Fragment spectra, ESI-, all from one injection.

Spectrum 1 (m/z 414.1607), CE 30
147.0453 = 24 (C9H7O2-),
164.0728 = 88,
184.1334 = 5 (C10H18NO2-),
186.1501 = 16 (C10H20NO2-),
334.2020 = 100 (C19H28NO4- (loss of SO3))
Interpretation: Likely formula C19H29NO7S ([M-H]-, ion C19H28NO7S-). (p = 0.89). Eluted at 4.4 min.
Structure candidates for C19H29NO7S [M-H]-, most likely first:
  O=C(CCCCCCCCCOS(=O)(=O)O)NC(Cc1ccccc1)C(=O)O (in silico) (0.14)
  not listed (0.86)

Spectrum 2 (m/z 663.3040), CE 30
135.0456 = 8 (C8H7O2-),
161.0238 = 47 (C9H5O3-),
173.0450 = 95 (C7H9O5-),
179.0352 = 12 (C9H7O4-),
327.2179 = 48 (C18H31O5-),
501.2722 = 77,
577.2626 = 7 (C30H41O11- (loss of C4H6O2)),
619.2753 = 100 (C32H43O12- (loss of C2H4O))
Interpretation: Likely formula C34H48O13 ([M-H]-, ion C34H47O13-). (p = 0.73) The spectrum may be mixed. Eluted at 4.4 min.

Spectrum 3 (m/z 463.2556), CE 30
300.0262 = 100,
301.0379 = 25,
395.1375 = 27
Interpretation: Best ion formula, uncertain: C22H39O10-. This scan alone may not settle the call. Some main peaks are unassigned, so the spectrum may be mixed. Eluted at 4.4 min.

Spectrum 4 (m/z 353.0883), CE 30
179.0355 = 10 (C9H7O4- caffeate),
191.0560 = 100 (C7H11O6- quinate)
Interpretation: [M-H]- of C16H18O9, probably Chlorogenic Acid, O=C(C=Cc1ccc(O)c(O)c1)OC1CC(O)(C(=O)O)CC(O)C1O. (p = 0.78). Eluted at 4.4 min.
Structure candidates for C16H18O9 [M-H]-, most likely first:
  Chlorogenic Acid, O=C(C=Cc1ccc(O)c(O)c1)OC1CC(O)(C(=O)O)CC(O)C1O (0.78)
  Cryptochlorogenic acid, O=C(C=Cc1ccc(O)c(O)c1)OC1C(O)CC(O)(C(=O)O)CC1O (0.06)
  1-Caffeoylquinic acid, O=C(C=Cc1ccc(O)c(O)c1)OC1(C(=O)O)CC(O)C(O)C(O)C1 (0.05)
  not listed (0.11)

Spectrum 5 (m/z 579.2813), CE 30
135.0448 = 9 (C8H7O2-),
161.0242 = 100 (C9H5O3-),
179.0355 = 15 (C9H7O4-),
535.2217 = 25,
579.2803 = 55 (C30H43O11- precursor)
Interpretation: Tentatively CC(C)C1(O)CCC2(C)C(OC3OC(COC(=O)C=Cc4ccc(O)c(O)c4)C(O)C(O)C3O)CCC(C)(O)C2C1 or a related isomer (C30H44O11, [M-H]-). (p = 0.51) The spectrum may be mixed. Eluted at 4.4 min.
Structure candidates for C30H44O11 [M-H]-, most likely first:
  CC(C)C1(O)CCC2(C)C(OC3OC(COC(=O)C=Cc4ccc(O)c(O)c4)C(O)C(O)C3O)CCC(C)(O)C2C1 (0.32)
  CC(C)C1CCC2(C)C(O)CCC(C)(O)C2C1OC1OC(COC(=O)C=Cc2ccc(O)c(O)c2)C(O)C(O)C1O (in silico) (0.04)
  not listed (0.64)

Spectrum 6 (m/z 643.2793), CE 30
279.1151 = 29,
402.1817 = 26 (C24H24N3O3-),
444.1964 = 39 (C31H26NO2-),
445.1971 = 14,
448.1898 = 40,
488.1838 = 84,
489.1938 = 46 (C32H27NO4-•),
520.2082 = 51 (C28H30N3O7-),
567.2619 = 68 (C33H35N4O5- (loss of C2H4O3)),
611.2527 = 100 (C34H35N4O7- (loss of CH4O))
Interpretation: Likely formula C35H40N4O8 ([M-H]-, ion C35H39N4O8-). (p = 0.77). Eluted at 4.4 min.
Structure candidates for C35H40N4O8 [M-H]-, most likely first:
  C=CC1=C(C)C(Cc2[nH]c(C3c4[nH]c(Cc5[nH]c(C=O)c(C)c5CCO)c(C)c4C(=O)C3C(=O)OC)c(CCC(=O)O)c2C)NC1=O (0.30)
  not listed (0.70)

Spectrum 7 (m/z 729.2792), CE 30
426.1853 = 9 (C31H24NO-),
444.1893 = 8,
486.2058 = 10 (C33H28NO3-),
530.1975 = 36 (C34H28NO5-),
531.2022 = 31,
562.2211 = 35,
593.2400 = 14,
609.2740 = 19 (C37H39NO7-•),
653.2629 = 100 (C36H37N4O8- (loss of C2H4O3)),
685.2926 = 14
Interpretation: Likely formula C38H42N4O11 ([M-H]-, ion C38H41N4O11-). (p = 0.81). Eluted at 4.4 min.
Structure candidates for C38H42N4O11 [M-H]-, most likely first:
  C=CC1=C(C)C(Cc2[nH]c(C3c4[nH]c(Cc5[nH]c(C=O)c(C)c5CCOC(=O)CC(=O)O)c(C)c4C(=O)C3C(=O)OC)c(CCC(=O)O)c2C)NC1=O (in silico) (0.17)
  not listed (0.83)

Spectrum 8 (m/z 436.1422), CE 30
164.0705 = 100 (C9H10NO2-),
356.1854 = 48 (C19H27NNaO4- (loss of SO3)),
436.1422 = 32 (C19H27NNaO7S- precursor)
Interpretation: Likely formula C19H29NO7S ([M+Na-2H]-, ion C19H27NNaO7S-). This ion alone may not settle the call. (p = 0.82). Eluted at 4.4 min.

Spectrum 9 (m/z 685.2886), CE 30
426.1824 = 27 (C26H24N3O3-),
486.2101 = 14,
530.1948 = 51,
531.2023 = 57 (C31H31O8-),
549.2500 = 26,
562.2224 = 43 (C35H32NO6-),
593.2408 = 22 (C34H33N4O6- (loss of C3H8O3)),
609.2711 = 45 (C35H37N4O6- (loss of C2H4O3)),
653.2643 = 100
Interpretation: Likely formula C37H42N4O9 ([M-H]-, ion C37H41N4O9-). (p = 0.86). Eluted at 4.4 min.
Structure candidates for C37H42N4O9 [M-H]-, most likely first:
  C=CC1=C(C)C(Cc2[nH]c(C3c4[nH]c(Cc5[nH]c(C=O)c(C)c5CCOC(C)=O)c(C)c4C(=O)C3C(=O)OC)c(CCC(=O)O)c2C)NC1=O (in silico) (0.20)
  not listed (0.80)

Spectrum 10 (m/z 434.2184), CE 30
147.0443 = 15 (C9H7O2-),
163.9298 = 8,
164.0724 = 100 (C9H10NO2-),
206.0823 = 52 (C11H12NO3-),
227.1297 = 16,
434.2189 = 12 (C23H32NO7- precursor)
Interpretation: Likely formula C23H33NO7 ([M-H]-, ion C23H32NO7-). Likely class: Carboxylic acids and derivatives. (p = 0.78). Eluted at 4.5 min.

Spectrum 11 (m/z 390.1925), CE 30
147.0446 = 13 (C9H7O2-),
164.0718 = 100 (C9H10NO2-),
206.0824 = 23 (C11H12NO3-)
Interpretation: Likely formula C21H29NO6 ([M-H]-, ion C21H28NO6-). This scan alone may not settle the call. (p = 0.77). Eluted at 4.5 min.

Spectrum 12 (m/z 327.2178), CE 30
171.1025 = 63 (C9H15O3-),
211.1343 = 100 (C12H19O3-)
Interpretation: Likely the lipid FA 18:2;O3 (C18H32O5, [M-H]-). (p = 0.72). Eluted at 4.5 min.

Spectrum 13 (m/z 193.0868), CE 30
132.0229 = 12,
133.0293 = 100 (C8H5O2- (loss of C3H8O)),
134.0366 = 11 (C8H6O2-•),
161.0240 = 14,
177.0552 = 11 (C10H9O3- (loss of CH4))
Interpretation: Likely formula C11H14O3 ([M-H]-, ion C11H13O3-). (p = 0.78) The spectrum may be mixed. Eluted at 4.6 min.

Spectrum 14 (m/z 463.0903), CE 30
151.0049 = 12,
233.1167 = 13,
271.0243 = 9,
300.0283 = 100 (C15H8O7-•),
301.0351 = 32 (C15H9O7-)
Interpretation: Likely Hyperoside, O=c1c(OC2OC(CO)C(O)C(O)C2O)c(-c2ccc(O)c(O)c2)oc2cc(O)cc(O)c12 or a close isomer (C21H20O12, [M-H]-). (p = 0.80). Eluted at 4.6 min.
Structure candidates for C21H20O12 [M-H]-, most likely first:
  Hyperoside, O=c1c(OC2OC(CO)C(O)C(O)C2O)c(-c2ccc(O)c(O)c2)oc2cc(O)cc(O)c12 (0.28)
  Isoquercitroside, O=c1c(OC2OC(C(O)CO)C(O)C2O)c(-c2ccc(O)c(O)c2)oc2cc(O)cc(O)c12 (0.09)
  not listed (0.63)

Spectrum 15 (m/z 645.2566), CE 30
161.0245 = 59 (C9H5O3-),
601.2672 = 100 (C32H41O11- (loss of CO2))
Interpretation: Best ion formula, uncertain: C33H41O13-. (p = 0.67). Eluted at 4.6 min.

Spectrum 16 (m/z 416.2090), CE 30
147.0444 = 17 (C9H7O2-),
164.0721 = 100 (C9H10NO2-)
Interpretation: Ion formula C23H30NO6-; adduct and structure open. (p = 0.94). Eluted at 4.6 min.

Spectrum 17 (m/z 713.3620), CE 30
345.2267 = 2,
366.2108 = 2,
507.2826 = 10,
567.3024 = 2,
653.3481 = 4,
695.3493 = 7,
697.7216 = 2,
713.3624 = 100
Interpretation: Precursor loses H2O to 695.3493, C6H10O4 to 567.3024. Candidate ion formulas, none certain: C42H50FN2O7- (score 0.62, explains 91%); C43H54O7P- (score 0.36, explains 91%). Top candidate: [M-H]- of C42H51FN2O7. If C42H50FN2O7-: fragments: 695.3493 C42H48FN2O6-, 653.3481 C41H49O7-, 507.2826 C34H36FN2O-, 345.2267 C18H33O6-. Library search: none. Eluted at 4.7 min.

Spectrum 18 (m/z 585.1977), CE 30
201.0172 = 100 (C9H6NaO4-),
499.1966 = 11 (C27H31O9- (loss of CH3NaO3))
Interpretation: Likely formula C28H36O12 ([M+Na-2H]-, ion C28H34NaO12-). This ion alone may not settle the call. (p = 0.92). Eluted at 4.7 min.

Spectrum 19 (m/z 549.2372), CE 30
133.0308 = 5,
135.0460 = 7,
161.0242 = 100 (C9H5O3-),
173.0447 = 16 (C7H9O5-),
179.0352 = 14 (C9H7O4-),
213.1506 = 5,
549.2347 = 25 (C28H37O11- precursor)
Interpretation: Best ion formula, uncertain: C28H37O11-. (p = 0.54). Eluted at 4.7 min.

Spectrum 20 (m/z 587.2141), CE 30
161.0241 = 70 (C9H5O3-),
519.2239 = 100
Interpretation: Best ion formula, uncertain: C30H35O12-. (p = 0.59). Eluted at 4.7 min.

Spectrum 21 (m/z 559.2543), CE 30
161.0240 = 100 (C9H5O3-),
179.0349 = 20 (C9H7O4-),
559.2548 = 64 (C30H39O10- precursor)
Interpretation: Best ion formula, uncertain: C30H39O10-. (p = 0.84). Eluted at 4.7 min.

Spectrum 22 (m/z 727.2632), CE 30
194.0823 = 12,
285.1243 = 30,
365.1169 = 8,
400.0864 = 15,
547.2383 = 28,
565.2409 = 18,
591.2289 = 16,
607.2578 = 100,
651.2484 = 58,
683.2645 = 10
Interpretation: Candidate ion formulas, none certain: C38H39N4O11- (score 0.13, explains 94%). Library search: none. Eluted at 4.7 min.

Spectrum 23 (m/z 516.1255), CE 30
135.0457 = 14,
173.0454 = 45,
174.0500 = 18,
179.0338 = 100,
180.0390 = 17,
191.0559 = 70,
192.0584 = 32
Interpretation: [M-H]- of C25H24O12, probably 3,4-di-O-caffeoylquinic acid, O=C(C=Cc1ccc(O)c(O)c1)OC1CC(O)(C(=O)O)CC(O)C1OC(=O)C=Cc1ccc(O)c(O)c1. What was isolated is the M+1 isotope of that ion. (p = 0.73). Eluted at 4.7 min.

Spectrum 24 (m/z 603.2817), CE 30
161.0237 = 92 (C9H5O3-),
179.0363 = 11,
603.2823 = 100 (C32H43O11- precursor)
Interpretation: Best ion formula, uncertain: C32H43O11-. (p = 0.68). Eluted at 4.7 min.

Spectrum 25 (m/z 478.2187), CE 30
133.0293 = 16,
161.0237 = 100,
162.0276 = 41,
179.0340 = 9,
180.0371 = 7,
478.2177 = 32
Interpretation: Likely formula C25H34O9 ([M-H]-, ion C25H33O9-). What was isolated is the M+1 isotope of that ion. (p = 0.72). Eluted at 4.7 min.

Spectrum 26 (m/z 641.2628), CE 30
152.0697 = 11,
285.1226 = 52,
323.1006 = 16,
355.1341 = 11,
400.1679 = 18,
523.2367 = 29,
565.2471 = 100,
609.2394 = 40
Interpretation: Likely formula C35H38N4O8 ([M-H]-, ion C35H37N4O8-). Eluted at 4.7 min.

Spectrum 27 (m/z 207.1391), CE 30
152.0848 = 74 (C9H12O2-•),
191.1080 = 21 (C12H15O2- (loss of CH4)),
207.1397 = 100 (C13H19O2- precursor)
Interpretation: Best ion formula, uncertain: C13H19O2-. (p = 0.82). Eluted at 4.7 min.
Structure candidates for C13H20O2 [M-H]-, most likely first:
  CC(C)=CCC1=C(O)CC(C)(C)CC1=O (in silico) (0.04)
  2,2,7,7-tetramethyl-3,4,6,8-tetrahydrochromen-5-one, CC1(C)CC(=O)C2=C(C1)OC(C)(C)CC2 (0.03)
  5,5-dimethyl-4-(3-methylbut-2-enyl)cyclohexane-1,3-dione, CC(C)=CCC1C(=O)CC(=O)CC1(C)C (0.03)
  not listed (0.90)

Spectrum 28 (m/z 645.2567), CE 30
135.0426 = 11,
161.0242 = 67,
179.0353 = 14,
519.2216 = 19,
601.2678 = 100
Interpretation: Best ion formula, uncertain: C33H41O13-. Eluted at 4.8 min.

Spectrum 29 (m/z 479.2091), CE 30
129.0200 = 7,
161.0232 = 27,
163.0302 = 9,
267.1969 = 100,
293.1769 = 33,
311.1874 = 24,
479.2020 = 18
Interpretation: No confident formula. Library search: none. Eluted at 4.8 min.

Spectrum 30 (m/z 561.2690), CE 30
161.0238 = 100 (C9H5O3-),
179.0354 = 9 (C9H7O4-),
561.2741 = 50 (C30H41O10- precursor)
Interpretation: Likely formula C30H42O10 ([M-H]-, ion C30H41O10-). (p = 0.92). Eluted at 4.8 min.

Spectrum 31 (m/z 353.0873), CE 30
191.0561 = 100 (C7H11O6-),
191.1275 = 12
Interpretation: Tentatively Chlorogenic Acid, O=C(C=Cc1ccc(O)c(O)c1)OC1CC(O)(C(=O)O)CC(O)C1O or a related isomer (C16H18O9, [M-H]-). This scan alone may not settle the call. (p = 0.67). Eluted at 4.8 min.
Structure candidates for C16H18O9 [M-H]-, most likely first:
  Chlorogenic Acid, O=C(C=Cc1ccc(O)c(O)c1)OC1CC(O)(C(=O)O)CC(O)C1O (0.17)
  not listed (0.83)

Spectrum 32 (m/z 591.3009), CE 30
161.0255 = 69,
197.1167 = 70,
253.0921 = 60 (C9H17O8-),
309.2072 = 100 (C18H29O4-)
Interpretation: Best ion formula, uncertain: C28H47O13-. This scan alone may not settle the call. (p = 0.80). Eluted at 4.8 min.

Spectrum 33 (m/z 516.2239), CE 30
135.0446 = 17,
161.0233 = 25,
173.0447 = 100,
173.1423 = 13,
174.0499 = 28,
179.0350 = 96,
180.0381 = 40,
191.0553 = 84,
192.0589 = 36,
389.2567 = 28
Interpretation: Reads as multiply charged ion. This ion alone may not settle the call. (p = 0.90) The spectrum may be mixed. Eluted at 4.8 min.

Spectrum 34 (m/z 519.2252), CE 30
133.0294 = 7 (C8H5O2-),
135.0452 = 8 (C8H7O2-),
161.0242 = 100 (C9H5O3-),
179.0358 = 12 (C9H7O4-),
519.2240 = 22 (C27H35O10- precursor)
Interpretation: Best ion formula, uncertain: C27H35O10-. (p = 0.73). Eluted at 4.8 min.

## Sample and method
Organism or sample type: Ipomoea batatas
Acquired on: Shimadzu LCMS-9030
Preparation in this study: Leaves ground in liquid nitrogen, extracted with 80% ice-cold methanol, sonicated, centrifuged, filtered (0.22 µm). Reversed-phase C18 UHPLC, Shimadzu LCMS-9030 qTOF, negative mode.
Extract: 80% methanol
Material: leaves
Strain: Blesbok
Method: reversed-phase C18, negative mode, Shimadzu LCMS-9030 qTOF
Run details: chromatography: Reversed phase; Shim pack Velox C18 (100 x 2.1 mm, 2.7 um)
Project: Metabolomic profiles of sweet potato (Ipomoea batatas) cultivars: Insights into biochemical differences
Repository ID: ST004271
